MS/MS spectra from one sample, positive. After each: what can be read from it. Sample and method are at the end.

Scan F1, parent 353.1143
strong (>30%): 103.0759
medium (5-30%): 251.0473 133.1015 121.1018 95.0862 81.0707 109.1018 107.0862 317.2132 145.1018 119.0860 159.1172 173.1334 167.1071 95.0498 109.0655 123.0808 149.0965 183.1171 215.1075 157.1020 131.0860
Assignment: Best ion formula, uncertain: C17H22O6P+. Class: Organic phosphoric acids and derivatives. This scan alone may not settle the call. Estimated probability 0.70. RT 303 s.
Chance of each structure for C17H21O6P [M+H]+: 0.12 COCCOCCOP(=O)(Oc1ccccc1)Oc1ccccc1 (in silico) | 0.88 not listed
Peak assignments: 251.0473 C12H12O4P+ | 215.1075 C14H15O2+ | 183.1171 C14H15+ | 173.1334 C13H17+ | 167.1071 C10H15O2+ | 159.1172 C12H15+ | 157.1020 C12H13+ | 149.0965 C10H13O+ | 145.1018 C11H13+ | 133.1015 C10H13+ | 131.0860 C10H11+ | 123.0808 C8H11O+ | 121.1018 C9H13+ | 119.0860 C9H11+ | 109.1018 C8H13+ | 109.0655 C7H9O+ | 107.0862 C8H11+ | 103.0759 C5H11O2+ | 95.0862 C7H11+ | 95.0498 C6H7O+ | 81.0707 C6H9+

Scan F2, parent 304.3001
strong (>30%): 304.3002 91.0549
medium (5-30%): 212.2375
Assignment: Tentatively Benzododecinium, CCCCCCCCCCCC[N+](C)(C)Cc1ccccc1 or a related isomer (C21H38N, [M]+). Class: Benzene and substituted derivatives. Estimated probability 0.60. RT 302 s.
Chance of each structure for C21H38N [M]+: 0.60 Benzododecinium, CCCCCCCCCCCC[N+](C)(C)Cc1ccccc1 | 0.40 not listed
Peak assignments: 304.3002 precursor | 212.2375 C14H30N+ | 91.0549 C7H7+

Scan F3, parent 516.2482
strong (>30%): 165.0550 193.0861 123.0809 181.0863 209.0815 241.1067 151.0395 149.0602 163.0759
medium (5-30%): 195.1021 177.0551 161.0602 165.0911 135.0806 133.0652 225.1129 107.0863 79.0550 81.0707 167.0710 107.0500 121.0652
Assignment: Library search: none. Formula candidates: C21H42NO11S+ (100% of fragment height). Low-mass fragments fit 107.0863 C8H11+, 107.0500 C7H7O+, 81.0707 C6H9+, 79.0550 C6H7+. RT 304 s.

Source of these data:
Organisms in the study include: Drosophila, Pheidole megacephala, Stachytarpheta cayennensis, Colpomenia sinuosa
MS platform: Q Exactive
Preparation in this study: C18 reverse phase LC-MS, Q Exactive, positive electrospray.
Sample metadata: latitude and longitude as deposited: 21.59 N, 157.96 W; material: seawater dissolved organic matter; method: C18 reverse phase, positive mode, Q Exactive; extract: methanol (100%)
Project: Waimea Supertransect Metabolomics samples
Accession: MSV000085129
